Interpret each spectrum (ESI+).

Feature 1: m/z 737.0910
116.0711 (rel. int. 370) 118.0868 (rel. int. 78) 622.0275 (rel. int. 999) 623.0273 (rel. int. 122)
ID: Low-mass fragments fit 118.0868 C5H12NO2+, 116.0711 C5H10NO2+. Elutes at 18 s.

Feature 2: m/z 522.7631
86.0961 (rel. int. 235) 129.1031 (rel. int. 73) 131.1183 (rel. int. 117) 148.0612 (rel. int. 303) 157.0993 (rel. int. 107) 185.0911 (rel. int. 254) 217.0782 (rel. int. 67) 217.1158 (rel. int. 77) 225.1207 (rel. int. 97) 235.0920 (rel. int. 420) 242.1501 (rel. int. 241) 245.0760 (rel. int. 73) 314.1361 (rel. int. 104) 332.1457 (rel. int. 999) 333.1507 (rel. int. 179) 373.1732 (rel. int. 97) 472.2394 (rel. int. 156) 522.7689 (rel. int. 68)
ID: Low-mass fragments fit 86.0961 C5H12N+. Elutes at 146 s.

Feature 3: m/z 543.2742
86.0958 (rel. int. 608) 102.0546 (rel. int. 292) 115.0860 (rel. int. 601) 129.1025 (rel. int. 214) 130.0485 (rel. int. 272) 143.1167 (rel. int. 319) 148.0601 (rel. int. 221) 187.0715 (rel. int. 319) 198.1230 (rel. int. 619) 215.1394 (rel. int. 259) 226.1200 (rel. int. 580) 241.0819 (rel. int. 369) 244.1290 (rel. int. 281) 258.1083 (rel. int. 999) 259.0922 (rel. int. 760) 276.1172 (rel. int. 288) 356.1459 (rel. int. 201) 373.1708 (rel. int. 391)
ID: Best ion formula, uncertain: C23H39N6O9+. Confidence 0.70. Elutes at 147 s.
Peak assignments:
- 258.1083 C10H16N3O5+
- 244.1290 C10H18N3O4+
- 215.1394 C10H19N2O3+
- 198.1230 C9H16N3O2+
- 143.1167 C7H15N2O+
- 129.1025 C6H13N2O+
- 115.0860 C5H11N2O+
- 102.0546 C4H8NO2+
- 86.0958 C5H12N+

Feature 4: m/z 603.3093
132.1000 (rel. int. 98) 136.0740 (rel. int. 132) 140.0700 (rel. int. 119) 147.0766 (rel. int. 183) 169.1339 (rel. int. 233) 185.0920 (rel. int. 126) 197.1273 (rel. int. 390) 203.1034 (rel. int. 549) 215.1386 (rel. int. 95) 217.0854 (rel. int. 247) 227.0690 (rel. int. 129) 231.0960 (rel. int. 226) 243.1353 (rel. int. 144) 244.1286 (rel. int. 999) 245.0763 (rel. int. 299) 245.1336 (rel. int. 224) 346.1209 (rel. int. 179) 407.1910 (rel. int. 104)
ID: [M+H]+ of C29H42N6O8; probably CC(C)C(N)C(=O)N1CCCC1C(=O)NC(Cc1ccc(O)cc1)C(=O)N1CCCC1C(=O)NC(CCC(N)=O)C(=O)O or a near isomer. Confidence 0.72. Elutes at 150 s.
Peak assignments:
- 346.1209 C13H20N3O8+
- 244.1286 C10H18N3O4+
- 215.1386 C10H19N2O3+
- 197.1273 C10H17N2O2+
- 185.0920 C8H13N2O3+
- 169.1339 C9H17N2O+
- 147.0766 C5H11N2O3+
- 140.0700 C7H10NO2+
Candidates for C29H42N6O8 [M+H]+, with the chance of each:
- CC(C)C(N)C(=O)N1CCCC1C(=O)NC(Cc1ccc(O)cc1)C(=O)N1CCCC1C(=O)NC(CCC(N)=O)C(=O)O 0.72
- not listed 0.28

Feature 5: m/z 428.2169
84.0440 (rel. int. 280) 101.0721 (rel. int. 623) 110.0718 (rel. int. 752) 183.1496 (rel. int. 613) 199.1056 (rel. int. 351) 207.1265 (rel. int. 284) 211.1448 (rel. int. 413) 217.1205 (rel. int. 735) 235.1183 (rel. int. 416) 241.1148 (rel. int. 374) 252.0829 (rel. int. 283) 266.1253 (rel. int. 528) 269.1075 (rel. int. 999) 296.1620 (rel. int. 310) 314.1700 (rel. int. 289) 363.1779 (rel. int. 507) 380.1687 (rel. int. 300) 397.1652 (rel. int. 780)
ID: Low-mass fragments fit 101.0721 C4H9N2O+. Elutes at 155 s.

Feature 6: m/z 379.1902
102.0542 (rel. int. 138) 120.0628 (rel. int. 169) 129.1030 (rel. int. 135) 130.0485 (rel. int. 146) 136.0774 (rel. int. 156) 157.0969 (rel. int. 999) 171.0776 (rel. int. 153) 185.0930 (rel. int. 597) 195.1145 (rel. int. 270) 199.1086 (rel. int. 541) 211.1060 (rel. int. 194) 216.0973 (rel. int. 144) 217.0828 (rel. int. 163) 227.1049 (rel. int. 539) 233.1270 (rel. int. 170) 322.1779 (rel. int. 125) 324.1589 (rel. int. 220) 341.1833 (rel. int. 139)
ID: Low-mass fragments fit 102.0542 C4H8NO2+. Formula candidates: C16H31N2O6S+ (96% of fragment height). Elutes at 160 s.

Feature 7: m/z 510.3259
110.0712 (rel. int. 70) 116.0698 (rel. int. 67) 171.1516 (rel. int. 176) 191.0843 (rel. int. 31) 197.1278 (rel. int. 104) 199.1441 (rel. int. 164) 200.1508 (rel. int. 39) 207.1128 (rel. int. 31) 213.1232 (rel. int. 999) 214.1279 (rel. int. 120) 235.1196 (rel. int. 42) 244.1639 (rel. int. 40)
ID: [M+H]+ of C25H43N5O6; probably CC(C)C(N)C(=O)NC(C(=O)NC(C(=O)N1CCCC1C(=O)N1CCCC1C(=O)O)C(C)C)C(C)C or a near isomer. Likely class: Polypeptides. Confidence 0.74. Elutes at 164 s.
Peak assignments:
- 213.1232 C10H17N2O3+
- 199.1441 C10H19N2O2+
- 197.1278 C10H17N2O2+
- 116.0698 C5H10NO2+
- 110.0712 C5H8N3+
Candidates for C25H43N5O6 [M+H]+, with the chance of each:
- CC(C)C(N)C(=O)NC(C(=O)NC(C(=O)N1CCCC1C(=O)N1CCCC1C(=O)O)C(C)C)C(C)C 0.74
- not listed 0.26

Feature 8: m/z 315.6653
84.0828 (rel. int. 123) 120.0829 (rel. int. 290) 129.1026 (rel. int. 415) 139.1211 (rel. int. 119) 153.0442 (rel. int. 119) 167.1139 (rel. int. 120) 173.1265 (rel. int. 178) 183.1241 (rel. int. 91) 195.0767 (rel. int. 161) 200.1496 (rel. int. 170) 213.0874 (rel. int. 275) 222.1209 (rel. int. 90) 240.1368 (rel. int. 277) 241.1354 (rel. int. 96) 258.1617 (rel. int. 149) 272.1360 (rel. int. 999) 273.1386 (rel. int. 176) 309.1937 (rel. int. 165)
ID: Unknown. Elutes at 166 s.

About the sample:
Instrument: maXis
Setting: bioreactor
Time: 12 h
Title: Bile Acid Bioreactor Samples
